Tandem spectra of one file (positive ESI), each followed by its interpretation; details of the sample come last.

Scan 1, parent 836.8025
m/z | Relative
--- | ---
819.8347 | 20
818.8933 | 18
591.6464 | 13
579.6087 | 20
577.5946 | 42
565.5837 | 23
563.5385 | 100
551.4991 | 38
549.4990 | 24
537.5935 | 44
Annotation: Best ion formula, uncertain: C53H106NO5+. Retention 72.9 min.

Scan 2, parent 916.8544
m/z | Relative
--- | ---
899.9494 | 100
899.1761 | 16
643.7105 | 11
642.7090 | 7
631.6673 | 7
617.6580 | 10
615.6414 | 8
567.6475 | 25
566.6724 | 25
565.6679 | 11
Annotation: Best ion formula, uncertain: C59H112NO5+. The selected precursor is its M+2 isotope peak. Retention 72.8 min.

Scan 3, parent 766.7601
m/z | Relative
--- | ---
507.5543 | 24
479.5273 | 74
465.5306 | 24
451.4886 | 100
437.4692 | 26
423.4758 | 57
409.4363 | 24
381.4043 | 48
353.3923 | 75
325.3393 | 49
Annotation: Best ion formula, uncertain: C49H100NO4+. Retention 72.9 min.

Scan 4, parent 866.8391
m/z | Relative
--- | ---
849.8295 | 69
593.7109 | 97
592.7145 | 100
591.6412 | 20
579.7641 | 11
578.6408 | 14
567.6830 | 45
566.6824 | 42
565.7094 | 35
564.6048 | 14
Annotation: Best ion formula, uncertain: C55H110NO5+. The selected precursor is its M+2 isotope peak. Retention 73.0 min.

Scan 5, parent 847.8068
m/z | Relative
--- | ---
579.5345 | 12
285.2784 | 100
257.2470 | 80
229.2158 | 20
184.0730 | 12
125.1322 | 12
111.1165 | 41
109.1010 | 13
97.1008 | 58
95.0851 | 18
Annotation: Best ion formula, uncertain: C55H107O5+. Retention 73.0 min.
Peak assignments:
- 579.5345: C37H71O4+
- 285.2784: C18H37O2+
- 257.2470: C16H33O2+
- 229.2158: C14H29O2+
- 184.0730: C9H12O4+•
- 125.1322: C9H17+
- 111.1165: C8H15+
- 109.1010: C8H13+
- 97.1008: C7H13+
- 95.0851: C7H11+

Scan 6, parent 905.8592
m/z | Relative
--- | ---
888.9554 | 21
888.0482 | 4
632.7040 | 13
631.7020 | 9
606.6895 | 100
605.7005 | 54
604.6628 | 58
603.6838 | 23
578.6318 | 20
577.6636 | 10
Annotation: Best ion formula, uncertain: C57H113N2O5+. A better scan would help confirm this. Retention 73.0 min.
Peak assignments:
- 632.7040: C44H90N+
- 606.6895: C42H88N+
- 577.6636: C41H85+

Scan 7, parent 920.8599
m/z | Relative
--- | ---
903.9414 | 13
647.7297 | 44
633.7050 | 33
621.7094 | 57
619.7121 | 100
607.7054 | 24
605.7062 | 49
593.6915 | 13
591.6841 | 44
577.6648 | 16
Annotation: Best ion formula, uncertain: C58H114NO6+. A better scan would help confirm this. Retention 72.9 min.

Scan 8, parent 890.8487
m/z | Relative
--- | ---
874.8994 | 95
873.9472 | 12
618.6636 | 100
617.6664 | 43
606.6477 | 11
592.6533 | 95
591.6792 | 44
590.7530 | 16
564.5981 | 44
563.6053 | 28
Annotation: Best ion formula, uncertain: C57H112NO5+. Retention 72.9 min.

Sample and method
Organism or sample type: Homo sapiens
Instrument: LTQ Orbitrap Velos
Method: lipidomics, positive mode
Time: 7 hours
Treatment: MERS-CoV delta35 mutant infection
Material: Calu-3 2B4 cells
Dataset: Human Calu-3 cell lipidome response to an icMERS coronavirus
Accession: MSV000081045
